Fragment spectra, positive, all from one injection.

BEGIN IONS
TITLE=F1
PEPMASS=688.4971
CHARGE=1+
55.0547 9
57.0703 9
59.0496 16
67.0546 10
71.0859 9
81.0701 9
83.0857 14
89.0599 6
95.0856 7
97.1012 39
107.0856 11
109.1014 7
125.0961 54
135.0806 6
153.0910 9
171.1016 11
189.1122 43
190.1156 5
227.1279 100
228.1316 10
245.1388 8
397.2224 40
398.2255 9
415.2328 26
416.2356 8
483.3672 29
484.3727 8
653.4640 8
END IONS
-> Ion formula probably C37H70NO10+. Retention time: 5.5 min.
Fragment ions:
55.0547 C4H7+
57.0703 C4H9+
59.0496 C3H7O+
67.0546 C5H7+
71.0859 C5H11+
81.0701 C6H9+
83.0857 C6H11+
95.0856 C7H11+
97.1012 C7H13+
107.0856 C8H11+
109.1014 C8H13+
125.0961 C8H13O+
135.0806 C9H11O+
153.0910 C9H13O2+
171.1016 C9H15O3+
189.1122 C9H17O4+
227.1279 C12H19O4+
245.1388 C12H21O5+
415.2328 C21H35O8+
483.3672 C28H51O6+
653.4640 C37H65O9+ loss of H2O + NH3

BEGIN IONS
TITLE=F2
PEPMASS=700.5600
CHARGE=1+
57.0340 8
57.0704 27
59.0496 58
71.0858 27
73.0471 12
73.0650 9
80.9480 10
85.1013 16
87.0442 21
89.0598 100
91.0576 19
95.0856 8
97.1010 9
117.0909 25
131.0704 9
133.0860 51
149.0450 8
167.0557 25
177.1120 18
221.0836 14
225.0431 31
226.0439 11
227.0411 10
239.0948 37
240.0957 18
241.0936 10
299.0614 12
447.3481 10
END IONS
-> Ion formula probably C36H78NO11+. (p = 0.77). Retention time: 5.5 min.
Fragment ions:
57.0340 C3H5O+
57.0704 C4H9+
59.0496 C3H7O+
71.0858 C5H11+
73.0650 C4H9O+
85.1013 C6H13+
87.0442 C4H7O2+
89.0598 C4H9O2+
95.0856 C7H11+
97.1010 C7H13+
117.0909 C6H13O2+
131.0704 C6H11O3+
133.0860 C6H13O3+
149.0450 C5H9O5+
167.0557 C5H11O6+
177.1120 C8H17O4+
227.0411 C6H11O9+
Possible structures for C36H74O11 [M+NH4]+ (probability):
CCCCCCCCCCCCCCCCOCCOCCOCCOCCOCCOCCOCCOCCOCCOCCO, p=0.04
CCCCCCCCCCCCOCC(C)OCC(C)OCC(C)OCC(C)OCCOCCOCCOCCOCCOCCO, p=0.04
CCCCCCCCCCCCCCOCC(C)OCC(C)OCCOCCOCCOCCOCCOCCOCCOCCO (in silico), p=0.03
none of these, p=0.89

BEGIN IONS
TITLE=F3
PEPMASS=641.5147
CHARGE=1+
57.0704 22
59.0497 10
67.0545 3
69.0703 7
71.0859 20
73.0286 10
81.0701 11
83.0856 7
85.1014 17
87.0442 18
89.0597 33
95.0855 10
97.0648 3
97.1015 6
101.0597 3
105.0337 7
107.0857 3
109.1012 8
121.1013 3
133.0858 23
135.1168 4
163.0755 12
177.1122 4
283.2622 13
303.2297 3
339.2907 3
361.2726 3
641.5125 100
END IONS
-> By mass alone: 135.1168 C10H15+, 121.1013 C9H13+, 109.1012 C8H13+, 107.0857 C8H11+, 97.1015 C7H13+, 95.0855 C7H11+, 89.0597 C4H9O2+, 87.0442 C4H7O2+, 85.1014 C6H13+, 83.0856 C6H11+, 81.0701 C6H9+, 73.0286 C3H5O2+, 71.0859 C5H11+, 69.0703 C5H9+, 67.0545 C5H7+, 59.0497 C3H7O+, 57.0704 C4H9+. Possible markers: 89.0597 (polyethylene glycol unit). Retention time: 5.5 min.

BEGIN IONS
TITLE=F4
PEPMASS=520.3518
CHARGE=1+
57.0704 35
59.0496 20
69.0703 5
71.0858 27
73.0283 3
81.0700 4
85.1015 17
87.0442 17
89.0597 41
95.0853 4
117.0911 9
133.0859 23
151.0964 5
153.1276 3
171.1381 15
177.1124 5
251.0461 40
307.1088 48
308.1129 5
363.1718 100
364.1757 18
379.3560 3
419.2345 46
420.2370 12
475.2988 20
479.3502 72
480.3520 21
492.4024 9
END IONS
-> Ion formula probably C30H51NO4P+. A better scan would help confirm this. (p = 0.62). Retention time: 5.6 min.
Fragment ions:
57.0704 C4H9+
59.0496 C3H7O+
69.0703 C5H9+
71.0858 C5H11+
81.0700 C6H9+
85.1015 C6H13+
95.0853 C7H11+
251.0461 C12H12O4P+
307.1088 C16H20O4P+
363.1718 C20H28O4P+ loss of C10H23N
419.2345 C24H36O4P+ loss of C6H15N
475.2988 C28H44O4P+ loss of C2H7N
479.3502 C28H50NO3P+•

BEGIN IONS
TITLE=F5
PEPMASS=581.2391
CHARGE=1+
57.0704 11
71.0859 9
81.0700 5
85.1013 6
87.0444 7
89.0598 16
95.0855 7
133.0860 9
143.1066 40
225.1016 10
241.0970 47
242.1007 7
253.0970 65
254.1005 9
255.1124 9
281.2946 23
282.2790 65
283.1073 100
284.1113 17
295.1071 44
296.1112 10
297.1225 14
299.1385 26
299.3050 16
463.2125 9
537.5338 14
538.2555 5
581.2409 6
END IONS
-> By mass alone: 95.0855 C7H11+, 89.0598 C4H9O2+, 87.0444 C4H7O2+, 85.1013 C6H13+, 81.0700 C6H9+, 71.0859 C5H11+, 57.0704 C4H9+. Possible markers: 89.0598 (polyethylene glycol unit). Retention time: 5.6 min.

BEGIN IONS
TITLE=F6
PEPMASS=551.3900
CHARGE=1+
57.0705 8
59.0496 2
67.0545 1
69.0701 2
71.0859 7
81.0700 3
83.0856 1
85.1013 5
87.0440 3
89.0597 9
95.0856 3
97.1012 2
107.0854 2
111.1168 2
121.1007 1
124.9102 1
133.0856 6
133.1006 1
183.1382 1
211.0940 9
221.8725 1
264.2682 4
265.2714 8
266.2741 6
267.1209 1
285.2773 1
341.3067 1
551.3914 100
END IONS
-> Ion formula probably C30H56NaO7+. (p = 0.51). Retention time: 5.6 min.
Fragment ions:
57.0705 C4H9+
59.0496 C3H7O+
67.0545 C5H7+
69.0701 C5H9+
71.0859 C5H11+
81.0700 C6H9+
83.0856 C6H11+
85.1013 C6H13+
87.0440 C4H7O2+
95.0856 C7H11+
97.1012 C7H13+
107.0854 C8H11+
111.1168 C8H15+
121.1007 C9H13+
133.1006 C10H13+
183.1382 C11H19O2+
211.0940 C9H16NaO4+
267.1209 C12H20NaO5+
285.2773 C18H37O2+
341.3067 C21H41O3+
551.3914 precursor

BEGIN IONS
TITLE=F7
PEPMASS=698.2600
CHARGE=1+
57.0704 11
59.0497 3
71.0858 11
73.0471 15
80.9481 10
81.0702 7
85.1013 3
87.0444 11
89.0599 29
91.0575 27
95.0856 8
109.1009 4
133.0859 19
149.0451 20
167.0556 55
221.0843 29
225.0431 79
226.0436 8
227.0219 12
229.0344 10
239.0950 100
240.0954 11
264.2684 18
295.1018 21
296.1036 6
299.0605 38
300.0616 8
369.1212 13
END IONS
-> Likely siloxane background ion. (p = 0.95). Retention time: 5.5 min.

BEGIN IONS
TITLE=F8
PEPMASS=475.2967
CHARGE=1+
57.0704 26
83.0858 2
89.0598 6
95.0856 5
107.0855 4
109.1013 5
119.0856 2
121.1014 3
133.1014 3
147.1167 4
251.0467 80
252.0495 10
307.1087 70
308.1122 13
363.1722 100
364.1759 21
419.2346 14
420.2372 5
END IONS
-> Ion C28H44O4P+, likely [M+H]+ of C28H43O4P; structure open. Class: Organic phosphoric acids and derivatives. (p = 0.88). Retention time: 5.5 min.
Fragment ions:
57.0704 C4H9+
95.0856 C7H11+
109.1013 C8H13+
147.1167 C11H15+
251.0467 C12H12O4P+
307.1087 C16H20O4P+ loss of C12H24
363.1722 C20H28O4P+ loss of C8H16
419.2346 C24H36O4P+ loss of C4H8
Possible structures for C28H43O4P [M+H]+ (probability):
bis(2,4-ditert-butylphenyl) hydrogen phosphate, CC(C)(C)c1ccc(OP(=O)(O)Oc2ccc(C(C)(C)C)cc2C(C)(C)C)c(C(C)(C)C)c1, p=0.30
bis(2,6-ditert-butylphenyl) hydrogen phosphate, CC(C)(C)c1cccc(C(C)(C)C)c1OP(=O)(O)Oc1c(C(C)(C)C)cccc1C(C)(C)C, p=0.07
CC(C)(C)CC(C)(C)c1ccc(OP(=O)(O)Oc2ccc(C(C)(C)CC(C)(C)C)cc2)cc1, p=0.04
bis(3,5-ditert-butylphenyl) hydrogen phosphate, CC(C)(C)c1cc(OP(=O)(O)Oc2cc(C(C)(C)C)cc(C(C)(C)C)c2)cc(C(C)(C)C)c1, p=0.03
none of these, p=0.56

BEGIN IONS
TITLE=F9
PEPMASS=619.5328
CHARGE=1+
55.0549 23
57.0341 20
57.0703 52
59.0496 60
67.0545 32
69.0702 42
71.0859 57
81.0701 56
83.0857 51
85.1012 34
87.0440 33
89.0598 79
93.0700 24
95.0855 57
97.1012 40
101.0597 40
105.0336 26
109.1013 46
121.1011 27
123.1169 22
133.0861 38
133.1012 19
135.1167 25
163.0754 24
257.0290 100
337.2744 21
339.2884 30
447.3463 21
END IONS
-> By mass alone: 135.1167 C10H15+, 133.1012 C10H13+, 123.1169 C9H15+, 121.1011 C9H13+, 109.1013 C8H13+, 97.1012 C7H13+, 95.0855 C7H11+, 93.0700 C7H9+, 89.0598 C4H9O2+, 87.0440 C4H7O2+, 85.1012 C6H13+, 83.0857 C6H11+, 81.0701 C6H9+, 71.0859 C5H11+, 69.0702 C5H9+, 67.0545 C5H7+, 59.0496 C3H7O+, 57.0703 C4H9+, 57.0341 C3H5O+, 55.0549 C4H7+. Possible markers: 89.0598 (polyethylene glycol unit). Retention time: 5.5 min.

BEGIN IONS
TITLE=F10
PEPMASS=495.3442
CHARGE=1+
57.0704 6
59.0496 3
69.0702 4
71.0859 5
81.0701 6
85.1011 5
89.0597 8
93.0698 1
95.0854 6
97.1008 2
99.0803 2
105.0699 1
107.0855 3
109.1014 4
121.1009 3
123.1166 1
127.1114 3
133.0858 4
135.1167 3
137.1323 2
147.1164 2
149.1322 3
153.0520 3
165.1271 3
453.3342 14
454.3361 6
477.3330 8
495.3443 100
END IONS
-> Ion C30H48NaO4+, likely [M+Na]+ of C30H48O4; structure open. (p = 0.75). Retention time: 5.5 min.
Fragment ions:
57.0704 C4H9+
59.0496 C3H7O+
69.0702 C5H9+
71.0859 C5H11+
81.0701 C6H9+
85.1011 C6H13+
93.0698 C7H9+
95.0854 C7H11+
97.1008 C7H13+
99.0803 C6H11O+
105.0699 C8H9+
107.0855 C8H11+
109.1014 C8H13+
121.1009 C9H13+
123.1166 C9H15+
127.1114 C8H15O+
135.1167 C10H15+
137.1323 C10H17+
147.1164 C11H15+
149.1322 C11H17+
153.0520 C6H10NaO3+
165.1271 C11H17O+
453.3342 C28H46NaO3+ loss of C2H2O
477.3330 C30H46NaO3+ loss of H2O
495.3443 precursor
Possible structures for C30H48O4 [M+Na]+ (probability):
CC(=O)Oc1cccc(CC=C(C)CCCC(C)CCCC(C)CCCC(C)C)c1OC(C)=O, p=0.08
CC(=O)Oc1ccc(CC=C(C)CCCC(C)CCCC(C)CCCC(C)C)cc1OC(C)=O, p=0.06
CC(=O)Oc1ccc(OC(C)=O)c(CC=C(C)CCCC(C)CCCC(C)CCCC(C)C)c1, p=0.05
none of these, p=0.81

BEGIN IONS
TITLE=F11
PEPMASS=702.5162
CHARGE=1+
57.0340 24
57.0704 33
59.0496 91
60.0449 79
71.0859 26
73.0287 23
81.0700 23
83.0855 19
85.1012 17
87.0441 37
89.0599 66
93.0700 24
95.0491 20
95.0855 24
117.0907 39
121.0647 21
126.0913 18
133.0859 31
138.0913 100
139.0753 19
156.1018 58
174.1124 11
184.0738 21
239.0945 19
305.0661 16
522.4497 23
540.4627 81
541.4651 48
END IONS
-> Formula candidates: C38H72NO10+ (100% of fragment height). Losses from the precursor: C6H10O5 to 540.4627. By mass alone: 95.0855 C7H11+, 93.0700 C7H9+, 89.0599 C4H9O2+, 87.0441 C4H7O2+, 85.1012 C6H13+, 83.0855 C6H11+, 81.0700 C6H9+, 73.0287 C3H5O2+, 71.0859 C5H11+, 60.0449 C2H6NO+, 59.0496 C3H7O+, 57.0704 C4H9+, 57.0340 C3H5O+. Possible markers: 89.0599 (polyethylene glycol unit). Retention time: 5.5 min.

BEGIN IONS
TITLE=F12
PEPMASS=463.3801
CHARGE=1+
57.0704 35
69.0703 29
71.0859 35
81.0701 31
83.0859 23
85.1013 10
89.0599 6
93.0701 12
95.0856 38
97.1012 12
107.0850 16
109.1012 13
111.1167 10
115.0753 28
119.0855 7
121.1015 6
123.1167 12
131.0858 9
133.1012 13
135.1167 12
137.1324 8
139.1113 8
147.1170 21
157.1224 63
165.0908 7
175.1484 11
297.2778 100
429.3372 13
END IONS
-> Ion C29H51O4+, likely [M+H]+ of C29H50O4; structure open. A better scan would help confirm this. (p = 0.85). Retention time: 5.5 min.
Fragment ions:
57.0704 C4H9+
69.0703 C5H9+
71.0859 C5H11+
81.0701 C6H9+
83.0859 C6H11+
85.1013 C6H13+
93.0701 C7H9+
95.0856 C7H11+
97.1012 C7H13+
107.0850 C8H11+
109.1012 C8H13+
111.1167 C8H15+
115.0753 C6H11O2+
119.0855 C9H11+
121.1015 C9H13+
123.1167 C9H15+
131.0858 C10H11+
133.1012 C10H13+
135.1167 C10H15+
137.1324 C10H17+
139.1113 C9H15O+
147.1170 C11H15+
157.1224 C9H17O2+
165.0908 C10H13O2+
175.1484 C13H19+
297.2778 C19H37O2+ loss of C10H14O2
429.3372 C28H45O3+ loss of CH6O
Possible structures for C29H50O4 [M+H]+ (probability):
CCC(CCC(C)C1CCC2C3COC(=O)C4CC(O)C(O)CC4(C)C3CCC12C)C(C)C, p=0.25
5alpha,6beta-dihydroxycholestan-3beta-yl acetate, CC(=O)OC1CCC2(C)C3CCC4(C)C(C(C)CCCC(C)C)CCC4C3CC(O)C2(O)C1, p=0.13
CC(=O)OC1CC2C3CCC(C(C)CCCC(C)C)C3(C)CCC2C2(C)CCC(O)CC12O, p=0.04
none of these, p=0.58

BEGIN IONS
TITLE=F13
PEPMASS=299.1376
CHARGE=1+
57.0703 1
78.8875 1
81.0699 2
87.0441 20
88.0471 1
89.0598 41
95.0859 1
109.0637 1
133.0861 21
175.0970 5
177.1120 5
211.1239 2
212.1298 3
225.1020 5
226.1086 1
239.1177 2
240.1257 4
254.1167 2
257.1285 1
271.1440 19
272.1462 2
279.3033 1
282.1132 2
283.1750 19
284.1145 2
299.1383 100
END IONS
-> Ion formula probably C17H19N2O3+. (p = 0.82). Retention time: 5.6 min.
Fragment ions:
81.0699 C6H9+
87.0441 C4H7O2+
211.1239 C14H15N2+ loss of C3H4O3
225.1020 C14H13N2O+ loss of C3H6O2
239.1177 C15H15N2O+ loss of C2H4O2
240.1257 C15H16N2O+•
254.1167 C16H16NO2+ loss of CH3NO
271.1440 C16H19N2O2+ loss of CO
299.1383 precursor

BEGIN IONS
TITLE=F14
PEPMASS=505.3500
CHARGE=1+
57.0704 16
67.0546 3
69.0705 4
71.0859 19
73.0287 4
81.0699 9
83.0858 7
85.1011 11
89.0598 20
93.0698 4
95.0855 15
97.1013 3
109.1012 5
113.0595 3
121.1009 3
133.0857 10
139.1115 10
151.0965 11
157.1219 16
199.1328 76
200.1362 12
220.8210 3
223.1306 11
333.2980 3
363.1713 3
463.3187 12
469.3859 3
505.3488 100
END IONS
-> Ion C28H50NaO6+, likely [M+Na]+ of C28H50O6; structure open. Another ion of the same compound would help confirm this. (p = 0.81). Retention time: 5.5 min.
Fragment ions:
57.0704 C4H9+
67.0546 C5H7+
69.0705 C5H9+
71.0859 C5H11+
73.0287 C3H5O2+
81.0699 C6H9+
83.0858 C6H11+
85.1011 C6H13+
93.0698 C7H9+
95.0855 C7H11+
97.1013 C7H13+
109.1012 C8H13+
113.0595 C6H9O2+
121.1009 C9H13+
139.1115 C9H15O+
151.0965 C6H15O4+
157.1219 C9H17O2+
199.1328 C11H19O3+
223.1306 C11H20NaO3+
333.2980 C19H41O4+ loss of C9H9NaO2
505.3488 precursor

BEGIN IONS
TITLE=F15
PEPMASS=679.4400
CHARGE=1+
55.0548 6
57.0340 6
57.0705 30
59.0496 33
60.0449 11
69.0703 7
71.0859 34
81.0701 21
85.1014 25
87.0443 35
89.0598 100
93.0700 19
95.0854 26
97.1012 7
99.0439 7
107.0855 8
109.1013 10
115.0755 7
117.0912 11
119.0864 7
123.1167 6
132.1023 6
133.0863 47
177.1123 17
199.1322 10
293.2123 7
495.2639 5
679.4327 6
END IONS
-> Ion formula probably C36H64NaO10+. Retention time: 5.5 min.
Fragment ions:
55.0548 C4H7+
57.0340 C3H5O+
57.0705 C4H9+
59.0496 C3H7O+
69.0703 C5H9+
71.0859 C5H11+
81.0701 C6H9+
85.1014 C6H13+
87.0443 C4H7O2+
93.0700 C7H9+
95.0854 C7H11+
97.1012 C7H13+
99.0439 C5H7O2+
107.0855 C8H11+
109.1013 C8H13+
115.0755 C6H11O2+
117.0912 C6H13O2+
119.0864 C9H11+
123.1167 C9H15+
199.1322 C11H19O3+
293.2123 C18H29O3+
679.4327 precursor

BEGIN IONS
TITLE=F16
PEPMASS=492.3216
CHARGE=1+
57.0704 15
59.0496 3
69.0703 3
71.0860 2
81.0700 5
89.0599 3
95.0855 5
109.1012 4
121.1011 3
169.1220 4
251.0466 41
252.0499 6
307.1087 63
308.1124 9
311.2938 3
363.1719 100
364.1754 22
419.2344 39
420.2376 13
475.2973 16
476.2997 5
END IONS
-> Tentatively bis(2,4-ditert-butylphenyl) hydrogen phosphate, CC(C)(C)c1ccc(OP(=O)(O)Oc2ccc(C(C)(C)C)cc2C(C)(C)C)c(C(C)(C)C)c1 (C28H43O4P, [M+NH4]+). Class: Organic phosphoric acids and derivatives. (p = 0.63). Retention time: 5.5 min.
Fragment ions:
57.0704 C4H9+
81.0700 C6H9+
95.0855 C7H11+
109.1012 C8H13+
251.0466 C12H12O4P+
307.1087 C16H20O4P+ loss of C12H27N
363.1719 C20H28O4P+ loss of C8H19N
419.2344 C24H36O4P+ loss of C4H11N
475.2973 C28H44O4P+ loss of NH3
Possible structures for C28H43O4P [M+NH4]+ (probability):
bis(2,4-ditert-butylphenyl) hydrogen phosphate, CC(C)(C)c1ccc(OP(=O)(O)Oc2ccc(C(C)(C)C)cc2C(C)(C)C)c(C(C)(C)C)c1, p=0.63
bis(2,6-ditert-butylphenyl) hydrogen phosphate, CC(C)(C)c1cccc(C(C)(C)C)c1OP(=O)(O)Oc1c(C(C)(C)C)cccc1C(C)(C)C, p=0.04
bis(3,5-ditert-butylphenyl) hydrogen phosphate, CC(C)(C)c1cc(OP(=O)(O)Oc2cc(C(C)(C)C)cc(C(C)(C)C)c2)cc(C(C)(C)C)c1, p=0.03
none of these, p=0.30

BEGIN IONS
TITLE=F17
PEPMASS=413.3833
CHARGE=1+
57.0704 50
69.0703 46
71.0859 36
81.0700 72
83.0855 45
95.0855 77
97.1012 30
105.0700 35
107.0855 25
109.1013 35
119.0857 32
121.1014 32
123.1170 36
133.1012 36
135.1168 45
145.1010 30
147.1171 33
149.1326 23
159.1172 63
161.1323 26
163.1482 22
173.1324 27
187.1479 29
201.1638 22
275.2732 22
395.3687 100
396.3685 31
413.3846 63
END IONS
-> Formula candidates: C26H53OS+ (96% of fragment height). If right, neutral C26H52OS, [M+H]+. Under C26H53OS+: fragments: 395.3687 C26H51S+, 163.1482 C12H19+, 149.1326 C11H17+, 135.1168 C10H15+, 123.1170 C9H15+, 121.1014 C9H13+, 109.1013 C8H13+, 107.0855 C8H11+, 97.1012 C7H13+, 95.0855 C7H11+, 83.0855 C6H11+, 81.0700 C6H9+, 71.0859 C5H11+, 69.0703 C5H9+, 57.0704 C4H9+. Retention time: 5.5 min.

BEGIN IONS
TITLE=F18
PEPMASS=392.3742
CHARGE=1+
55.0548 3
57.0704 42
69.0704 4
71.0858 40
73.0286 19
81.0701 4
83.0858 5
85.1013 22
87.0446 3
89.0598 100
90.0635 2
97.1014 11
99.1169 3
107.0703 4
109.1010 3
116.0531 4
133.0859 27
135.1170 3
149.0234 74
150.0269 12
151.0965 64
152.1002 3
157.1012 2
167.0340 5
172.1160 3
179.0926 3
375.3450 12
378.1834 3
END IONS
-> Tentatively 2-[2-(2-hexadecoxyethoxy)ethoxy]ethanol, CCCCCCCCCCCCCCCCOCCOCCOCCO or a related isomer (C22H46O4, [M+NH4]+). (p = 0.52). Retention time: 5.6 min.
Fragment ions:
57.0704 C4H9+
71.0858 C5H11+
73.0286 C3H5O2+
81.0701 C6H9+
83.0858 C6H11+
85.1013 C6H13+
97.1014 C7H13+
151.0965 C6H15O4+
375.3450 C22H47O4+ loss of NH3
Possible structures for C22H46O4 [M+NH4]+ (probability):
2-[2-(2-hexadecoxyethoxy)ethoxy]ethanol, CCCCCCCCCCCCCCCCOCCOCCOCCO, p=0.52
2-[2-[2-(2-hexyldecoxy)ethoxy]ethoxy]ethanol, CCCCCCCCC(CCCCCC)COCCOCCOCCO, p=0.04
CC(C)CCCCCCCCCCCCCOCCOCCOCCO (in silico), p=0.03
none of these, p=0.41

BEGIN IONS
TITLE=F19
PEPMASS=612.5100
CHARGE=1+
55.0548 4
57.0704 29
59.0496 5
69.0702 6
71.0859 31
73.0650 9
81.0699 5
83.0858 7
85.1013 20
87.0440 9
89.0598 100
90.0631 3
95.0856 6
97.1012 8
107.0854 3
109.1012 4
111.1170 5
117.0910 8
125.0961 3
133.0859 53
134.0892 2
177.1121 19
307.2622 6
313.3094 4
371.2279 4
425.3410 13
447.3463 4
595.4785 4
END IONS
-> By mass alone: 111.1170 C8H15+, 97.1012 C7H13+, 95.0856 C7H11+, 89.0598 C4H9O2+, 87.0440 C4H7O2+, 85.1013 C6H13+, 83.0858 C6H11+, 81.0699 C6H9+, 71.0859 C5H11+, 69.0702 C5H9+, 59.0496 C3H7O+, 57.0704 C4H9+. Possible markers: 89.0598 (polyethylene glycol unit). Retention time: 5.5 min.

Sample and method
Organism or sample type: Homo sapiens
MS platform: Q Exactive
Study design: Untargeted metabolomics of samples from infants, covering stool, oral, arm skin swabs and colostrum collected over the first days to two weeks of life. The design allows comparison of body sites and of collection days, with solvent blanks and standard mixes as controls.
This injection: material: feces; extract: ethanol-water (9:1); method: C18 reverse phase, positive ESI, Q Exactive; time: day 14
